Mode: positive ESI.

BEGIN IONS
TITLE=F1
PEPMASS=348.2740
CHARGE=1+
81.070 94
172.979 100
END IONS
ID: Composition C18H38NO5+; not identified further. A better scan would help confirm this. Retention 266 s.

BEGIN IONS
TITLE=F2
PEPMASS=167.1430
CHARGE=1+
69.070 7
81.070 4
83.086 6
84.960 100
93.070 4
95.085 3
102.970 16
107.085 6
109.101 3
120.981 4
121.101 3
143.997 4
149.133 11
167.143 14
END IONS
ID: Composition C11H19O+; not identified further. Some main peaks are unassigned, so the spectrum may be mixed. Retention 266 s.

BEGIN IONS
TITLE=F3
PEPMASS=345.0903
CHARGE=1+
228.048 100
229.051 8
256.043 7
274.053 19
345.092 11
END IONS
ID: Likely formula C17H16N2O4S ([M+H]+, ion C17H17N2O4S+). A better scan would help confirm this. (p = 0.75). Retention 266 s.
Peaks: 228.048 C13H10NOS+; 256.043 C14H10NO2S+ (C3H7NO2 lost); 274.053 C14H12NO3S+ (C3H5NO lost); 345.092 C17H17N2O4S+ (precursor)

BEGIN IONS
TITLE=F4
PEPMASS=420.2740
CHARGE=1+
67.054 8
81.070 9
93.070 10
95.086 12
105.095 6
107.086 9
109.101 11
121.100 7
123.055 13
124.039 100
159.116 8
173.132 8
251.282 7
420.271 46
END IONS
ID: Candidate ion formulas, none certain: C24H38NO5+ (score 0.85, explains 71%). Assuming C24H38NO5+: fragment formulas: 173.132 C13H17+, 159.116 C12H15+, 121.100 C9H13+, 109.101 C8H13+, 107.086 C8H11+, 95.086 C7H11+, 93.070 C7H9+, 81.070 C6H9+, 67.054 C5H7+. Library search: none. Retention 268 s.

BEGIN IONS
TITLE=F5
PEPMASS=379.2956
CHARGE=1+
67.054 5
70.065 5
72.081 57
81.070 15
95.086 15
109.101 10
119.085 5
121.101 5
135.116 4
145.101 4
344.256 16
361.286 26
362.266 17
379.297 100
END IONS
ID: Likely formula C22H38N2O3 ([M+H]+, ion C22H39N2O3+). (p = 0.81). Retention 270 s.
Peaks: 67.054 C5H7+; 70.065 C4H8N+; 72.081 C4H10N+; 81.070 C6H9+; 95.086 C7H11+; 109.101 C8H13+; 119.085 C9H11+; 121.101 C9H13+; 135.116 C10H15+; 145.101 C11H13+; 361.286 C22H37N2O2+ (H2O lost); 379.297 C22H39N2O3+ (precursor)

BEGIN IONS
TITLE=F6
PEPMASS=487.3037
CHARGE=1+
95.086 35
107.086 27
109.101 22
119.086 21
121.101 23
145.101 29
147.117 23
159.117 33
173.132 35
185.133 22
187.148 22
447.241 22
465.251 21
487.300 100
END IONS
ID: By mass alone: 173.132 C13H17+, 159.117 C12H15+, 147.117 C11H15+, 145.101 C11H13+, 121.101 C9H13+, 119.086 C9H11+, 109.101 C8H13+, 107.086 C8H11+, 95.086 C7H11+. Candidate ion formulas, none certain: C29H43O6+ (score 0.40, explains 90%). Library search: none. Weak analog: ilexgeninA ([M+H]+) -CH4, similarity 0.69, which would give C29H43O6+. Retention 271 s.

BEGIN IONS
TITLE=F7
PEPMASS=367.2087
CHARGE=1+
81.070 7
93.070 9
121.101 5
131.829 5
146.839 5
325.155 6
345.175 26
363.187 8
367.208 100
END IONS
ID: Ion formula probably C18H32NaO6+. A better scan would help confirm this. Retention 272 s.

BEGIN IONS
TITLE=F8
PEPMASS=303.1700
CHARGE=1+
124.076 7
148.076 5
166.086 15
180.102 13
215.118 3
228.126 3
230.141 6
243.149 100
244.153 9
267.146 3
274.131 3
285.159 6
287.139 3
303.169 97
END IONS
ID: [M+H]+ of C17H22N2O3; a weak lead is CCC1=C(C)C(=O)NC1=Cc1[nH]c(C)c(CCC(=O)O)c1C or something close to it. (p = 0.52). Retention 272 s.
Possible structures for C17H22N2O3 [M+H]+ (probability): CCC1=C(C)C(=O)NC1=Cc1[nH]c(C)c(CCC(=O)O)c1C, p=29%; CCC1=C(CC)C(=Cc2[nH]cc(CCC(=O)O)c2C)NC1=O, p=5%; CCC1=C(C)C(=O)NC1=Cc1cc(C)c(CCCC(=O)O)[nH]1, p=4%; not listed, p=62%
Peaks: 124.076 C7H10NO+; 148.076 C9H10NO+; 166.086 C9H12NO2+; 180.102 C10H14NO2+; 243.149 C15H19N2O+ (C2H4O2 lost); 285.159 C17H21N2O2+ (H2O lost); 303.169 C17H23N2O3+ (precursor)

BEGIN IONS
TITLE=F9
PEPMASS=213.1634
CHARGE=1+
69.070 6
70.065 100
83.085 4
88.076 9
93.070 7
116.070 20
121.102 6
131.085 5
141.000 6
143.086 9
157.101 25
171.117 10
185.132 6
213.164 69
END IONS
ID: Mass differences fit C4H8 to 157.101. By mass alone: 171.117 C13H15+, 157.101 C12H13+, 143.086 C11H11+, 121.102 C9H13+, 93.070 C7H9+, 69.070 C5H9+. No confident formula. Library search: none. Retention 277 s.

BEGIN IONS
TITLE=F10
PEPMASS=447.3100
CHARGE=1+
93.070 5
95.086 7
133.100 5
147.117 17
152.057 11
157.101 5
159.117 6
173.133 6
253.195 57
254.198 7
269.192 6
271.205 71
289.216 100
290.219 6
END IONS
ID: Likely formula C27H42O5 ([M+H]+, ion C27H43O5+). Class: Steroids and steroid derivatives. (p = 0.85). Retention 278 s.
Peaks: 93.070 C7H9+; 95.086 C7H11+; 133.100 C10H13+; 147.117 C11H15+; 157.101 C12H13+; 159.117 C12H15+; 173.133 C13H17+; 253.195 C19H25+; 271.205 C19H27O+; 289.216 C19H29O2+

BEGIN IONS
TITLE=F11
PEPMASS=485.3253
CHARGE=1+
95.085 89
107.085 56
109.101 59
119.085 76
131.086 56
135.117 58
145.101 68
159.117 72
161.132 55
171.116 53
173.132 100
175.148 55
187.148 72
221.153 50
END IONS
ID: Likely formula C30H44O5 ([M+H]+, ion C30H45O5+). (p = 0.85). Retention 278 s.
Peaks: 95.085 C7H11+; 107.085 C8H11+; 109.101 C8H13+; 119.085 C9H11+; 131.086 C10H11+; 135.117 C10H15+; 145.101 C11H13+; 159.117 C12H15+; 161.132 C12H17+; 171.116 C13H15+; 173.132 C13H17+; 175.148 C13H19+; 187.148 C14H19+; 221.153 C14H21O2+

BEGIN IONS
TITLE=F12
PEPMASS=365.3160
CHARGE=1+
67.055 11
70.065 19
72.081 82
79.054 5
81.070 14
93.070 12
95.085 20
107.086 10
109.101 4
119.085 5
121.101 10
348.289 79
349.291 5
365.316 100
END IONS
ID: Tentatively the lipid FA 18:3;O amide of putrescine (C22H40N2O2, [M+H]+). (p = 0.84). Retention 278 s.
Peaks: 67.055 C5H7+; 70.065 C4H8N+; 72.081 C4H10N+; 79.054 C6H7+; 81.070 C6H9+; 93.070 C7H9+; 95.085 C7H11+; 107.086 C8H11+; 109.101 C8H13+; 119.085 C9H11+; 121.101 C9H13+; 348.289 C22H38NO2+ (NH3 lost); 365.316 C22H41N2O2+ (precursor)

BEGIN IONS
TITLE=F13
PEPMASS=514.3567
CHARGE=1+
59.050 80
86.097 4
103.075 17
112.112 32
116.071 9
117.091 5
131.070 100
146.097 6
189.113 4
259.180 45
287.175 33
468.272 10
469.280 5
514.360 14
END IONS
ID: Ion formula probably C24H52NO10+. (p = 0.82). Retention 279 s.
Peaks: 59.050 C3H7O+; 103.075 C5H11O2+; 117.091 C6H13O2+; 131.070 C6H11O3+; 189.113 C9H17O4+; 514.360 C24H52NO10+ (precursor)

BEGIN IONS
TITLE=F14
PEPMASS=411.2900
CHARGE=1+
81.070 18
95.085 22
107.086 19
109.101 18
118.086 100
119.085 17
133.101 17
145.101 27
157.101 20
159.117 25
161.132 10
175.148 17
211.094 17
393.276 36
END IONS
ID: By mass alone: 161.132 C12H17+, 159.117 C12H15+, 157.101 C12H13+, 145.101 C11H13+, 133.101 C10H13+, 119.085 C9H11+, 118.086 C5H12NO2+, 109.101 C8H13+, 107.086 C8H11+, 95.085 C7H11+, 81.070 C6H9+. No confident formula. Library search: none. Retention 281 s.

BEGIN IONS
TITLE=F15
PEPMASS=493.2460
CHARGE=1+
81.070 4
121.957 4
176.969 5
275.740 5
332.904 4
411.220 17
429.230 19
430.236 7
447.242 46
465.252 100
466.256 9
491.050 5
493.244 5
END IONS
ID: Mass differences fit CO to 465.252, CH2O2 to 447.242, CH2O2 + H2O to 429.230. Candidate ion formulas, none certain: C26H38ClN2O5+ (score 0.29, explains 74%). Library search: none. Retention 282 s.

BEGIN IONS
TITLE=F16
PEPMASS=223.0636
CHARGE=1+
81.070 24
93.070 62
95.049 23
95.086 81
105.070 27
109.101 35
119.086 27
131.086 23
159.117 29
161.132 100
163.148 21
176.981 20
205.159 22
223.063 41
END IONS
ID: Reads as inorganic or metal-containing ion. A better scan would help confirm this. (p = 0.78). Retention 282 s.

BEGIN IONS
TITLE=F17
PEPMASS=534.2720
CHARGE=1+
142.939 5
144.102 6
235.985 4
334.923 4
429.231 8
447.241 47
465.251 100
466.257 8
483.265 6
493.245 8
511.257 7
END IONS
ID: By mass alone: 144.102 C7H14NO2+. Candidate ion formulas, none certain: C25H44NO9S+ (score 0.24, explains 83%). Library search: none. Retention 283 s.

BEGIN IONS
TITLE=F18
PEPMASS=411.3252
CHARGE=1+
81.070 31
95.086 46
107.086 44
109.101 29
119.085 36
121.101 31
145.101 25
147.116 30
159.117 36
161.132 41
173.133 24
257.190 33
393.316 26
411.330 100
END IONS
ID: By mass alone: 173.133 C13H17+, 161.132 C12H17+, 159.117 C12H15+, 147.116 C11H15+, 145.101 C11H13+, 121.101 C9H13+, 119.085 C9H11+, 109.101 C8H13+, 107.086 C8H11+, 95.086 C7H11+, 81.070 C6H9+. No confident formula. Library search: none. Retention 283 s.

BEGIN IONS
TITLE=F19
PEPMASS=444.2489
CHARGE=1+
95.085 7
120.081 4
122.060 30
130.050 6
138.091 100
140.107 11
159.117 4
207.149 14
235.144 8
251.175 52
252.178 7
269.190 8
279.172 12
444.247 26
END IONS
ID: Candidate ion formulas, none certain: C24H34N3O5+ (score 0.70, explains 96%). If right, neutral C24H33N3O5, [M+H]+. Assuming C24H34N3O5+: fragments: 269.190 C19H25O+, 251.175 C14H23N2O2+, 235.144 C13H19N2O2+, 207.149 C12H19N2O+, 140.107 C8H14NO+, 138.091 C8H12NO+, 130.050 C5H8NO3+, 122.060 C7H8NO+, 95.085 C7H11+. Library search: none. Retention 284 s.

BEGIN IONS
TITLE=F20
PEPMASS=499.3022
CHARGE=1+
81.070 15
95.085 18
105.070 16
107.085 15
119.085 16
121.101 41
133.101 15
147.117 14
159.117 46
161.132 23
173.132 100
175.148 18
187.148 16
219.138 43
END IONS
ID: Ion formula probably C28H44NaO6+. This ion alone may not settle the call. (p = 0.61). Retention 285 s.
Peaks: 81.070 C6H9+; 95.085 C7H11+; 105.070 C8H9+; 107.085 C8H11+; 119.085 C9H11+; 121.101 C9H13+; 133.101 C10H13+; 147.117 C11H15+; 159.117 C12H15+; 161.132 C12H17+; 173.132 C13H17+; 175.148 C13H19+; 187.148 C14H19+; 219.138 C14H19O2+

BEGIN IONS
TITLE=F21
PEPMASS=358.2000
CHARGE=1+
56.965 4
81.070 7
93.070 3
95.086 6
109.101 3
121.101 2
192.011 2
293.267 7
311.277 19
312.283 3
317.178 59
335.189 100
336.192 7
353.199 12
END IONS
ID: By mass alone: 95.086 C7H11+, 81.070 C6H9+. No confident formula. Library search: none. Retention 286 s.

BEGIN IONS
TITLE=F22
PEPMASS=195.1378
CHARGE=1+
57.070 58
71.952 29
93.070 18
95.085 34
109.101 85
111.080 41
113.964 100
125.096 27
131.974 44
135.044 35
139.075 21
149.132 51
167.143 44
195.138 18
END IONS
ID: Likely formula C12H18O2 ([M+H]+, ion C12H19O2+). (p = 0.73). Retention 287 s.
Peaks: 57.070 C4H9+; 93.070 C7H9+; 95.085 C7H11+; 109.101 C8H13+ (C4H6O2 lost); 111.080 C7H11O+ (C5H8O lost); 125.096 C8H13O+ (C4H6O lost); 139.075 C8H11O2+ (C4H8 lost); 149.132 C11H17+ (CH2O2 lost); 167.143 C11H19O+ (CO lost); 195.138 C12H19O2+ (precursor)

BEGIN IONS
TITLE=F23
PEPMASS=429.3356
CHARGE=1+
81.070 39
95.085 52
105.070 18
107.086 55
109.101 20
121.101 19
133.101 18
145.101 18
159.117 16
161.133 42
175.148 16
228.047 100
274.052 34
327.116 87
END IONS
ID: Composition C28H45O3+; not identified further. (p = 0.98). Retention 288 s.
Possible structures for C28H44O3 [M+H]+ (probability): CC(C)C1=C2C3CCC4C(C)(CCC5C(C)C(O)CCC54C)C3CCC2(CO)CC1=O, p=10%; not listed, p=90%
Peaks: 81.070 C6H9+; 95.085 C7H11+; 105.070 C8H9+; 107.086 C8H11+; 109.101 C8H13+; 121.101 C9H13+; 133.101 C10H13+; 145.101 C11H13+; 159.117 C12H15+; 161.133 C12H17+; 175.148 C13H19+

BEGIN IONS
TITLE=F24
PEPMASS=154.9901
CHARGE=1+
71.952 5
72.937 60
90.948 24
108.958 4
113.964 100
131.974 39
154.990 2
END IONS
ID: Reads as inorganic or metal-containing ion. (p = 0.80). Retention 288 s.

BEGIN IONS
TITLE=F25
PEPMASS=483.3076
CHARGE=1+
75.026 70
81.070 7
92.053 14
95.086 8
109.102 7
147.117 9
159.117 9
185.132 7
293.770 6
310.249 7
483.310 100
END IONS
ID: Ion formula probably C30H43O5+. A better scan would help confirm this. Retention 292 s.

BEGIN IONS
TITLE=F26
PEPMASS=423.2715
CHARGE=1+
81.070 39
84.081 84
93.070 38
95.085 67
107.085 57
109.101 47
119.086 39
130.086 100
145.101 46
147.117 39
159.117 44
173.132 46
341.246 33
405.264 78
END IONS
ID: By mass alone: 173.132 C13H17+, 159.117 C12H15+, 147.117 C11H15+, 145.101 C11H13+, 130.086 C6H12NO2+, 119.086 C9H11+, 109.101 C8H13+, 107.085 C8H11+, 95.085 C7H11+, 93.070 C7H9+, 84.081 C5H10N+, 81.070 C6H9+. Commonly read as 84.081 (lysine or pipecolate immonium), though other structures fit. No confident formula. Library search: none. Retention 293 s.

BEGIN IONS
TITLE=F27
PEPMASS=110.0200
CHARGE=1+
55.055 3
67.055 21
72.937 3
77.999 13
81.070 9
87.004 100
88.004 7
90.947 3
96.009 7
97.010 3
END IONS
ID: No confident formula. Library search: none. Retention 293 s.

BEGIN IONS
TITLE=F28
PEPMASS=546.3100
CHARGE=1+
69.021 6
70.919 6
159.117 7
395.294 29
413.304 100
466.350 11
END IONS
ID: Composition C27H48NO8S+; not identified further. A better scan would help confirm this. Some main peaks are unassigned, so the spectrum may be mixed. Retention 294 s.

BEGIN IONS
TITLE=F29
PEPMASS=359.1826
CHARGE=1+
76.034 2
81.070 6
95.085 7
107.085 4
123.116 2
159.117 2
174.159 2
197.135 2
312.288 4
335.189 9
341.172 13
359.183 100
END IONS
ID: Likely formula C19H28O5 ([M+Na]+, ion C19H28NaO5+). (p = 0.82). Retention 297 s.
Peaks: 81.070 C6H9+; 95.085 C7H11+; 107.085 C8H11+; 123.116 C9H15+; 159.117 C12H15+; 341.172 C19H26NaO4+ (H2O lost); 359.183 C19H28NaO5+ (precursor)

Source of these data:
Organism: Mus musculus
Acquired on: Q Exactive
Preparation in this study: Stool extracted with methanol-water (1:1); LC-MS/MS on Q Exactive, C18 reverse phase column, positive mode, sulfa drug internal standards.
Sample: extract: methanol-water (1:1); treatment: BBS (control); sleep: ad libitum; method: C18 reverse phase, positive mode, Q Exactive; material: stool; latitude and longitude as deposited: 42.06 N, 87.67 W; time: pre sleep deprivation; strain: C57BL/6N
Title: ONR Primary - Stool
Repository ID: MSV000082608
